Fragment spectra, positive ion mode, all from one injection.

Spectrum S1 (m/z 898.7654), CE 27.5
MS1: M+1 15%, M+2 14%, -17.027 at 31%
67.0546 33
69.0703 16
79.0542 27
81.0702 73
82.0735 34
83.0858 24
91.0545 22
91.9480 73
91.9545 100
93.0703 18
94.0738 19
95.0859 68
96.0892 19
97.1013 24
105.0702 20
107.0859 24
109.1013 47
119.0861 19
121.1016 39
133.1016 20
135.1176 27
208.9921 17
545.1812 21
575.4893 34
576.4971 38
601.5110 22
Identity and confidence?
Small ions: 135.1176 C10H15+, 133.1016 C10H13+, 121.1016 C9H13+, 119.0861 C9H11+, 109.1013 C8H13+, 107.0859 C8H11+, 105.0702 C8H9+, 97.1013 C7H13+, 95.0859 C7H11+, 93.0703 C7H9+, 91.0545 C7H7+, 83.0858 C6H11+, 81.0702 C6H9+, 79.0542 C6H7+, 69.0703 C5H9+, 67.0546 C5H7+. Possible markers: 91.0545 (benzyl or tropylium). Formula: undetermined. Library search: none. tR 19.6 min.

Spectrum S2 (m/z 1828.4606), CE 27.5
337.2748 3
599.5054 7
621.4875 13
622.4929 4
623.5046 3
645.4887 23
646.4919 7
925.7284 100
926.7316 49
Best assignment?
Tentative composition C118H196NaO12+. Another ion of the same compound would help confirm this. Some main peaks are unassigned, so the spectrum may be mixed. tR 19.7 min.

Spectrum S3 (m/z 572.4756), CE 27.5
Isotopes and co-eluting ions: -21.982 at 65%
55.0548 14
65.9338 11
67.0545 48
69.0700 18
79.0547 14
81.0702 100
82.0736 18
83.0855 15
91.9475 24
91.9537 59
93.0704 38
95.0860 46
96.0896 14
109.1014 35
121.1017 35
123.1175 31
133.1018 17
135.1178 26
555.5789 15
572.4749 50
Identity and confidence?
Small ions: 135.1178 C10H15+, 133.1018 C10H13+, 123.1175 C9H15+, 121.1017 C9H13+, 109.1014 C8H13+, 95.0860 C7H11+, 93.0704 C7H9+, 83.0855 C6H11+, 81.0702 C6H9+, 79.0547 C6H7+, 69.0700 C5H9+, 67.0545 C5H7+, 55.0548 C4H7+. Formula: undetermined. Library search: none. tR 19.8 min.

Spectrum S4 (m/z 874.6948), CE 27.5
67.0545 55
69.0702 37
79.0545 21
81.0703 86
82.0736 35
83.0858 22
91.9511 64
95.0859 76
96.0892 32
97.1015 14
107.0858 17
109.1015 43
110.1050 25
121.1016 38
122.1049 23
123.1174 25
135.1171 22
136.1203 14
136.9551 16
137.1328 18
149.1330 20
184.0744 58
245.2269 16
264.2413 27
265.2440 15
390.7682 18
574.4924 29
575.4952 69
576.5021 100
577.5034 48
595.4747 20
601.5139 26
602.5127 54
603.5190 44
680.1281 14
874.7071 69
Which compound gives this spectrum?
Small ions: 149.1330 C11H17+, 137.1328 C10H17+, 135.1171 C10H15+, 123.1174 C9H15+, 121.1016 C9H13+, 109.1015 C8H13+, 107.0858 C8H11+, 97.1015 C7H13+, 95.0859 C7H11+, 83.0858 C6H11+, 81.0703 C6H9+, 79.0545 C6H7+, 69.0702 C5H9+, 67.0545 C5H7+. Formula: undetermined. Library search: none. The spectrum may be mixed. tR 19.7 min.

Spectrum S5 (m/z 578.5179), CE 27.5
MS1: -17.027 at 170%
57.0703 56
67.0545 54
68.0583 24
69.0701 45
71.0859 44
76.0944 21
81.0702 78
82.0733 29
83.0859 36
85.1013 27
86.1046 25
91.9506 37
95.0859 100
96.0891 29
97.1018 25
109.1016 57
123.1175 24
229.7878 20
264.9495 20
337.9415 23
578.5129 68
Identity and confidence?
Tentative composition C36H68NO4+. Another ion of the same compound would help confirm this. (p = 0.80). tR 20.0 min.
Peak assignments: m/z 57.0703 C4H9+; m/z 67.0545 C5H7+; m/z 69.0701 C5H9+; m/z 71.0859 C5H11+; m/z 81.0702 C6H9+; m/z 83.0859 C6H11+; m/z 85.1013 C6H13+; m/z 95.0859 C7H11+; m/z 97.1018 C7H13+; m/z 109.1016 C8H13+; m/z 123.1175 C9H15+; m/z 578.5129 C36H68NO4+ precursor

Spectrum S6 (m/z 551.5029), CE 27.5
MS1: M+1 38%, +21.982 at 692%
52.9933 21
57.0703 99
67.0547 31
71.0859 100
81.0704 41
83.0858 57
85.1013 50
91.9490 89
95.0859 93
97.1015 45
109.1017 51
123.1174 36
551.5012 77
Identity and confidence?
Tentative composition C35H67O4+. tR 19.6 min.
Peak assignments: m/z 57.0703 C4H9+; m/z 67.0547 C5H7+; m/z 71.0859 C5H11+; m/z 81.0704 C6H9+; m/z 83.0858 C6H11+; m/z 85.1013 C6H13+; m/z 95.0859 C7H11+; m/z 97.1015 C7H13+; m/z 109.1017 C8H13+; m/z 123.1174 C9H15+; m/z 551.5012 C35H67O4+ precursor

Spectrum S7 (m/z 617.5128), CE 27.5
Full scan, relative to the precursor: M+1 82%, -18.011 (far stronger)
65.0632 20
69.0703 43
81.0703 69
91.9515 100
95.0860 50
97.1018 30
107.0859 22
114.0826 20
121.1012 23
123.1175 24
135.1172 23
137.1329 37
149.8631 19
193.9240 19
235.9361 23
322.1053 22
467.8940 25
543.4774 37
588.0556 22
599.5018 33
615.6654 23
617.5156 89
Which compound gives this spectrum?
Tentative composition C39H69O5+. (p = 0.70). tR 19.9 min.
Peak assignments: m/z 69.0703 C5H9+; m/z 81.0703 C6H9+; m/z 95.0860 C7H11+; m/z 97.1018 C7H13+; m/z 107.0859 C8H11+; m/z 121.1012 C9H13+; m/z 123.1175 C9H15+; m/z 135.1172 C10H15+; m/z 137.1329 C10H17+; m/z 543.4774 C36H63O3+; m/z 599.5018 C39H67O4+; m/z 617.5156 C39H69O5+ precursor

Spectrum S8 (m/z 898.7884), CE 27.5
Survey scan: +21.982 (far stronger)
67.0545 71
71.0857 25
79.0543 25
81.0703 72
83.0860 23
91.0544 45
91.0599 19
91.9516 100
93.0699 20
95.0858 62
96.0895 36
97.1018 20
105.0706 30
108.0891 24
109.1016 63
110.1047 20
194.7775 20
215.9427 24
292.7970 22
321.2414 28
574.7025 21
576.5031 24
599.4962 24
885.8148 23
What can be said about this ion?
Ion formula C57H104NO6+; adduct and structure open. A better scan would help confirm this. (p = 0.98). tR 19.7 min.
Peak assignments: m/z 67.0545 C5H7+; m/z 71.0857 C5H11+; m/z 79.0543 C6H7+; m/z 81.0703 C6H9+; m/z 83.0860 C6H11+; m/z 91.0544 C7H7+; m/z 93.0699 C7H9+; m/z 95.0858 C7H11+; m/z 97.1018 C7H13+; m/z 105.0706 C8H9+; m/z 109.1016 C8H13+; m/z 321.2414 C20H33O3+; m/z 576.5031 C36H66NO4+

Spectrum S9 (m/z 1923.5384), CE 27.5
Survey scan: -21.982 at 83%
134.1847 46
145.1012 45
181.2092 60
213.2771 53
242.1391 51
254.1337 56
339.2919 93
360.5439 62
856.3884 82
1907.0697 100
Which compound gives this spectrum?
Tentative composition C126H204NO12+. Another ion of the same compound would help confirm this. Some main peaks are unassigned, so the spectrum may be mixed. tR 19.8 min.

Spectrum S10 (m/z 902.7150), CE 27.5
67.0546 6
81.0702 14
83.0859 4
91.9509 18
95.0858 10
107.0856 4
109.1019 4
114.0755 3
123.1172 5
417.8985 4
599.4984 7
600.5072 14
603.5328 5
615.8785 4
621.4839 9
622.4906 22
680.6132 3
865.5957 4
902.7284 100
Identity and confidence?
Small ions: 123.1172 C9H15+, 109.1019 C8H13+, 107.0856 C8H11+, 95.0858 C7H11+, 83.0859 C6H11+, 81.0702 C6H9+, 67.0546 C5H7+. Formula: undetermined. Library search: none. tR 19.8 min.

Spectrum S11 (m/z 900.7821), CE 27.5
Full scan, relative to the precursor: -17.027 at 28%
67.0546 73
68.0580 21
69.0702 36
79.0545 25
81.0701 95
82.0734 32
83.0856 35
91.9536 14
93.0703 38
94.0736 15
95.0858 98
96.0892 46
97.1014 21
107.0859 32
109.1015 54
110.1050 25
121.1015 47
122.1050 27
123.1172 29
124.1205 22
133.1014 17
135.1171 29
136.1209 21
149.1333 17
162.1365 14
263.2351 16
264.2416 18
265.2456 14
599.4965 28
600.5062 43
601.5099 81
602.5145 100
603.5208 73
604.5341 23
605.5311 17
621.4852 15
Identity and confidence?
Small ions: 149.1333 C11H17+, 135.1171 C10H15+, 133.1014 C10H13+, 123.1172 C9H15+, 121.1015 C9H13+, 109.1015 C8H13+, 107.0859 C8H11+, 97.1014 C7H13+, 95.0858 C7H11+, 93.0703 C7H9+, 83.0856 C6H11+, 81.0701 C6H9+, 79.0545 C6H7+, 69.0702 C5H9+, 67.0546 C5H7+. Formula: undetermined. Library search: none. tR 20.0 min.

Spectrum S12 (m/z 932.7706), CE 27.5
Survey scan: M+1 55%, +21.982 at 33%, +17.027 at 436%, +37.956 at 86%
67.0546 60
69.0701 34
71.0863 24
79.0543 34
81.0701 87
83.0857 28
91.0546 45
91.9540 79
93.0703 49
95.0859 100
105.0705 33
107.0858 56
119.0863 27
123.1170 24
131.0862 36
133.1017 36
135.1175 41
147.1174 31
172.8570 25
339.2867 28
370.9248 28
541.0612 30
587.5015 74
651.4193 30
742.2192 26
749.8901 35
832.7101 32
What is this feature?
Ion C60H102NO6+, likely [M+NH4]+ of C60H98O6; structure open. Likely class: Glycerolipids. (p = 0.87). tR 19.9 min.
Peak assignments: m/z 67.0546 C5H7+; m/z 69.0701 C5H9+; m/z 71.0863 C5H11+; m/z 79.0543 C6H7+; m/z 81.0701 C6H9+; m/z 83.0857 C6H11+; m/z 91.0546 C7H7+; m/z 93.0703 C7H9+; m/z 95.0859 C7H11+; m/z 105.0705 C8H9+; m/z 107.0858 C8H11+; m/z 119.0863 C9H11+; m/z 123.1170 C9H15+; m/z 131.0862 C10H11+; m/z 133.1017 C10H13+; m/z 135.1175 C10H15+; m/z 147.1174 C11H15+; m/z 587.5015 C38H67O4+

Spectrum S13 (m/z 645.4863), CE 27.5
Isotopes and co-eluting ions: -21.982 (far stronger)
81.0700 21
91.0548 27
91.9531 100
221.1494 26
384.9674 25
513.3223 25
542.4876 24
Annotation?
Ion formula C41H66NaO4+; adduct and structure open. Another ion of the same compound would help confirm this. Some main peaks are unassigned, so the spectrum may be mixed. tR 19.7 min.

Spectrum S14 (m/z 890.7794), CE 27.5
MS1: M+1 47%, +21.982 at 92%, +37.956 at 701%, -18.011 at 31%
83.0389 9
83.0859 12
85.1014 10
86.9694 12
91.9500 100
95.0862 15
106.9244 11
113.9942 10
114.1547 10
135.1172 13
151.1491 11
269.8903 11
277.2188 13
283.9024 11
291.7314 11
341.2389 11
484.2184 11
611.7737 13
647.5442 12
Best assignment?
Small ions: 151.1491 C11H19+, 135.1172 C10H15+, 95.0862 C7H11+, 85.1014 C6H13+, 83.0859 C6H11+. Formula: undetermined. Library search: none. tR 19.6 min.

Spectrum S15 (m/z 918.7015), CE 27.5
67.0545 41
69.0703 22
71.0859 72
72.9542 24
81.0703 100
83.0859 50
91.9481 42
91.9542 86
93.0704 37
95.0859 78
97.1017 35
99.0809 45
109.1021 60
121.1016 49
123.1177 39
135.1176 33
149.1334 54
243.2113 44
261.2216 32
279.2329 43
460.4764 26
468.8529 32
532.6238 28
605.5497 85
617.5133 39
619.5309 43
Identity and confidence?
Small ions: 149.1334 C11H17+, 135.1176 C10H15+, 123.1177 C9H15+, 121.1016 C9H13+, 109.1021 C8H13+, 97.1017 C7H13+, 95.0859 C7H11+, 93.0704 C7H9+, 83.0859 C6H11+, 81.0703 C6H9+, 71.0859 C5H11+, 69.0703 C5H9+, 67.0545 C5H7+. Formula: undetermined. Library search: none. The spectrum may be mixed. tR 20.0 min.

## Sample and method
Organism or sample type: Mus musculus
Instrument: Thermo Q Exactive Orbitrap
Run details: material: blood plasma; medium: control diet; treatment: dimethyl fumarate; diet: ctrl
Title: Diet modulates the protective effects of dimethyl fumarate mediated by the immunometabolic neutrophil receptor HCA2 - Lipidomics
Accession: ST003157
